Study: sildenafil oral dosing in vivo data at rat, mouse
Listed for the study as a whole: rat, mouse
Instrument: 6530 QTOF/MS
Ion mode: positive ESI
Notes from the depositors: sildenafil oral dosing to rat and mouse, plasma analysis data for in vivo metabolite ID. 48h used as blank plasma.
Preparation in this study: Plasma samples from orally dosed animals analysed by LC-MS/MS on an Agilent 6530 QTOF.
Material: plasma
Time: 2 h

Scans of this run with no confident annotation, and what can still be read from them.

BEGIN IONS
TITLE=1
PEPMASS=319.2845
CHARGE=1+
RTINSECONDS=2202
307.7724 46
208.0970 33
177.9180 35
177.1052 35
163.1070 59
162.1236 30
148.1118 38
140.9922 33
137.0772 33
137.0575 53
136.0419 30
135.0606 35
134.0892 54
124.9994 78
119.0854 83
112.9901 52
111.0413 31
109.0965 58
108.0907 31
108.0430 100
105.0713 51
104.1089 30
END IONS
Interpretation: Small ions: 148.1118 C10H14N+, 119.0854 C9H11+.

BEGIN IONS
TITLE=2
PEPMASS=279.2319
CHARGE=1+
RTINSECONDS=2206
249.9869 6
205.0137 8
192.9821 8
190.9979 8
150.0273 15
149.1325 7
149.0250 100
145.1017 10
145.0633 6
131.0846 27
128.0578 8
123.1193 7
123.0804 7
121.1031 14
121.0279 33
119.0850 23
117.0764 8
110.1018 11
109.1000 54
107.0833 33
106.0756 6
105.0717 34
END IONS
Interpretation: Tentative composition C18H31O2+. Some main peaks are unassigned, so the spectrum may be mixed.

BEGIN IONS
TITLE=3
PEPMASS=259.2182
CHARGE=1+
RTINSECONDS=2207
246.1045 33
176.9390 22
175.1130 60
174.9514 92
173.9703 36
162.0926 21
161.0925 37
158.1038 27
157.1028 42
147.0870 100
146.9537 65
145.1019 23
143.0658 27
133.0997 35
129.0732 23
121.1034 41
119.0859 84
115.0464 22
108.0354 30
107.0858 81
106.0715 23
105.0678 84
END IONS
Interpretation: Small ions: 119.0859 C9H11+, 107.0858 C8H11+.

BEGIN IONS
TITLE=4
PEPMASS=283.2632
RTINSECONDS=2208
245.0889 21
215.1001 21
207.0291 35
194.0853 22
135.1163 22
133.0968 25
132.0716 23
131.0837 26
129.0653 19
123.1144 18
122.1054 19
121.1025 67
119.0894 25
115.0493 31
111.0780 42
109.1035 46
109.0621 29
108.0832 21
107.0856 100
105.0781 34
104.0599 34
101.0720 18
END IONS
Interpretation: The ion is C18H35O2+. Some main peaks are unassigned, so the spectrum may be mixed.

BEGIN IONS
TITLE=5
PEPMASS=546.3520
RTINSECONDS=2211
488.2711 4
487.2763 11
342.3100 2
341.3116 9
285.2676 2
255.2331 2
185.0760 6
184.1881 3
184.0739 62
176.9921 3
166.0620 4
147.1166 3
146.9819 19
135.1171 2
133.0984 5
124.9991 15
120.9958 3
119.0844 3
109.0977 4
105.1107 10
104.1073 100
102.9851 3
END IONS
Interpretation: Tentative composition C26H54NNaO7P+. Confidence 0.72.
Annotated peaks: m/z 104.1073 C5H14NO+; m/z 146.9819 C2H5NaO4P+

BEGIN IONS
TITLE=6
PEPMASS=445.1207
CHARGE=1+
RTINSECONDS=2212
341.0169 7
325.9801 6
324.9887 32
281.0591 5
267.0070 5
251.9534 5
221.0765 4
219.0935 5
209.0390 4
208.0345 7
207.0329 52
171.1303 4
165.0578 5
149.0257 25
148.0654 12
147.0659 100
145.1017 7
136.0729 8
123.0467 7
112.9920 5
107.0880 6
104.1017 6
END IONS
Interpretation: Reads as siloxane background ion. Confidence 0.95.

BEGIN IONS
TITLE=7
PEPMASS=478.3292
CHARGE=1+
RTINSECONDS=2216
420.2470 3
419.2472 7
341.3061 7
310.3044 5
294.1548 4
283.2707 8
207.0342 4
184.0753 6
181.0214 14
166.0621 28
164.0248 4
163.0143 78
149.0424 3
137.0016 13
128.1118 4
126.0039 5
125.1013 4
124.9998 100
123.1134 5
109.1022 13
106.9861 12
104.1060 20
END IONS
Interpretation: Tentative composition C24H49NO6P+. Another ion of the same compound would help confirm this. Confidence 0.76.
Annotated peaks: m/z 109.1022 C8H13+; m/z 124.9998 C2H6O4P+; m/z 166.0621 C5H13NO3P+; m/z 184.0753 C12H10NO+; m/z 341.3061 C21H41O3+

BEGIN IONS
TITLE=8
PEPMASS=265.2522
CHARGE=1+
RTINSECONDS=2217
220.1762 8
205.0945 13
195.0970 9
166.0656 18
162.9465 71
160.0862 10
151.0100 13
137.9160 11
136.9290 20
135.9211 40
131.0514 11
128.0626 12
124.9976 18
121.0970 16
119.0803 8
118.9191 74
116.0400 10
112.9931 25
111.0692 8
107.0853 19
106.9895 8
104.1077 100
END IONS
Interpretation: Small ions: 107.0853 C8H11+.

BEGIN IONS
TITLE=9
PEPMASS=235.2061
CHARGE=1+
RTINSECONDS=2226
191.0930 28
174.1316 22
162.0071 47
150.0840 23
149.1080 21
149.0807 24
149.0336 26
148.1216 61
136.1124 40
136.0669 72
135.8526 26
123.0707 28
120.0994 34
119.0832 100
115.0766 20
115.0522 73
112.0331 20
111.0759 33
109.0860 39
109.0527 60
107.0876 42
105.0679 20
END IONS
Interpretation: Tentative composition C16H27O+. A better scan would help confirm this. Some main peaks are unassigned, so the spectrum may be mixed.

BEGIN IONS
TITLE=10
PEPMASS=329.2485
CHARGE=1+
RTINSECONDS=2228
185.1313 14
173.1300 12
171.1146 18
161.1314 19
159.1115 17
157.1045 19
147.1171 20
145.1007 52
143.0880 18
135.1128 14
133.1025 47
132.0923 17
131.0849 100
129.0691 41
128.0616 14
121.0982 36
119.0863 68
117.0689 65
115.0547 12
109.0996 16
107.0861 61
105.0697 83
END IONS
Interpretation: The ion is C22H33O2+. A better scan would help confirm this. Confidence 0.93.
Annotated peaks: m/z 105.0697 C8H9+; m/z 107.0861 C8H11+; m/z 115.0547 C9H7+; m/z 119.0863 C9H11+; m/z 128.0616 C10H8+•; m/z 129.0691 C10H9+; m/z 131.0849 C10H11+; m/z 145.1007 C11H13+; m/z 147.1171 C11H15+

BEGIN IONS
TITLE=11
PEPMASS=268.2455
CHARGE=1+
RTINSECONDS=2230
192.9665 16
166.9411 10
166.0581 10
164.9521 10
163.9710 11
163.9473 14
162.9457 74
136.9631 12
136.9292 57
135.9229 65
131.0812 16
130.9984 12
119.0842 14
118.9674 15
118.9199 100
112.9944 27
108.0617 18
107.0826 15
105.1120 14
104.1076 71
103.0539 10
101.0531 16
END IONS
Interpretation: No annotation.

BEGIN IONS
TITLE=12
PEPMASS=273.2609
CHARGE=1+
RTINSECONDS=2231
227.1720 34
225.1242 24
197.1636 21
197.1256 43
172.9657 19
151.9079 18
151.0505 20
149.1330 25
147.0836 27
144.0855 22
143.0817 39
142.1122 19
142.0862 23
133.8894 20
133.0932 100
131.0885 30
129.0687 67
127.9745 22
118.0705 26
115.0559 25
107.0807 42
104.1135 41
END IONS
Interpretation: Not annotated.

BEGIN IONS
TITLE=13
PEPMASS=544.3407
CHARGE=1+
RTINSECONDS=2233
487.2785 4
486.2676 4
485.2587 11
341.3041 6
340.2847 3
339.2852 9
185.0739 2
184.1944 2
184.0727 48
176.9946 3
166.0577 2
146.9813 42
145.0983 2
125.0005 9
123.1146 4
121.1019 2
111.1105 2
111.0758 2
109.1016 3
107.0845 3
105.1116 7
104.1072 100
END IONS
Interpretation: Tentatively the lipid LPC 20:4 (C28H50NO7P, [M+H]+). Confidence 0.51.
Annotated peaks: m/z 104.1072 C5H14NO+; m/z 125.0005 C2H6O4P+; m/z 184.0727 C5H15NO4P+

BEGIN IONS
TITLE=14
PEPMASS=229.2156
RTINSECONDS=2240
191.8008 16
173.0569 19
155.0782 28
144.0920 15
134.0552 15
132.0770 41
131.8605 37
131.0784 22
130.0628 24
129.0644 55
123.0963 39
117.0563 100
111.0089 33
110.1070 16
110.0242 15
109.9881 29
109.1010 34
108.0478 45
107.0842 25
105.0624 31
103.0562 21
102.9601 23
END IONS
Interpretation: No confident match or formula.

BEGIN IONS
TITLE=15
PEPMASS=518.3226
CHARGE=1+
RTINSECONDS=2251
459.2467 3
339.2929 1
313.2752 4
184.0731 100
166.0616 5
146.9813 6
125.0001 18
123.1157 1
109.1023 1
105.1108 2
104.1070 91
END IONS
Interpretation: Ion C26H49NO7P+, likely [M+H]+ of C26H48NO7P; structure open. Class: Glycerophospholipids. Confidence 0.88.
Annotated peaks: m/z 104.1070 C5H14NO+; m/z 125.0001 C2H6O4P+; m/z 184.0731 C5H15NO4P+

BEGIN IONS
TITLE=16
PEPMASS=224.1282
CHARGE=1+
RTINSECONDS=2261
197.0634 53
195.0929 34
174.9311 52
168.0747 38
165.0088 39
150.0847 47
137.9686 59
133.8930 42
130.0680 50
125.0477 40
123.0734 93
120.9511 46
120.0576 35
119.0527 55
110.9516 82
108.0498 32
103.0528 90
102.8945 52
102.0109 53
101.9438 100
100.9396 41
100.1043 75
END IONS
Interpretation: Tentative composition C12H18NO3+. Some main peaks are unassigned, so the spectrum may be mixed.

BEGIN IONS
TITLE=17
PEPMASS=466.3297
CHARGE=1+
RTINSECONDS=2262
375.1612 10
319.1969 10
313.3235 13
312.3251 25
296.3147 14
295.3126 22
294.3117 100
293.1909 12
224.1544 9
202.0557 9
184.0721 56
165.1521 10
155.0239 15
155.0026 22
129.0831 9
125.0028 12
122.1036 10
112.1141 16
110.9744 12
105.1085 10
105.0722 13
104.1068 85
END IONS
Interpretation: Tentative composition C23H49NO6P+.

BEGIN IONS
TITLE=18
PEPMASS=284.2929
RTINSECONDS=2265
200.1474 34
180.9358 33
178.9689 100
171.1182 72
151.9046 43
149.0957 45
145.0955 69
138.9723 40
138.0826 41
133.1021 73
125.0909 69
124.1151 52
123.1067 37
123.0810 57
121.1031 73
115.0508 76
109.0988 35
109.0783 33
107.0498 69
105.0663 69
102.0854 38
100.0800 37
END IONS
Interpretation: No confident match or formula.

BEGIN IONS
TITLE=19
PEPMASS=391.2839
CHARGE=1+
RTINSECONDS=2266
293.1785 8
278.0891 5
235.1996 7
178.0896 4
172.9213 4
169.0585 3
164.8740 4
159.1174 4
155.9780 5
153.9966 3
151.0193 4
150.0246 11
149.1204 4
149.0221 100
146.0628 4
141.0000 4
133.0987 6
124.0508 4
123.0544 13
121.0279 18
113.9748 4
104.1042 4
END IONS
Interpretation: The ion is C24H39O4+. A better scan would help confirm this.

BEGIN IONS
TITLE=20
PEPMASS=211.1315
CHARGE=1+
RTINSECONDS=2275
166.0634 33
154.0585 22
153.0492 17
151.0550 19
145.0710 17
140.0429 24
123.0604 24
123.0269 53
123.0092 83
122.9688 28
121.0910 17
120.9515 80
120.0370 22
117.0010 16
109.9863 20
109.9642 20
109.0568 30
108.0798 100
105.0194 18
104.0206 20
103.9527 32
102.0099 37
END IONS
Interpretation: No confident match or formula.

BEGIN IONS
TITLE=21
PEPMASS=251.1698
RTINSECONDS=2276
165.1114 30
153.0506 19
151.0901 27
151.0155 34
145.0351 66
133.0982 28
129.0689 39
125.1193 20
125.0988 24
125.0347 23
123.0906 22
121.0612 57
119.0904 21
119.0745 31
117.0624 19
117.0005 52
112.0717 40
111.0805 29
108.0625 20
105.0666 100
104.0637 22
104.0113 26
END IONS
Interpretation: Unassigned.

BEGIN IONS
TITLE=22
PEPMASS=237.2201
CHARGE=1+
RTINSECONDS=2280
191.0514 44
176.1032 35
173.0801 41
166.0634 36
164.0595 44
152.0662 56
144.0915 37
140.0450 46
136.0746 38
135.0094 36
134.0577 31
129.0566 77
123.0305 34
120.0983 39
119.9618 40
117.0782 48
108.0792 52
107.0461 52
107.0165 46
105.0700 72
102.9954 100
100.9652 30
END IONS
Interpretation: No annotation.
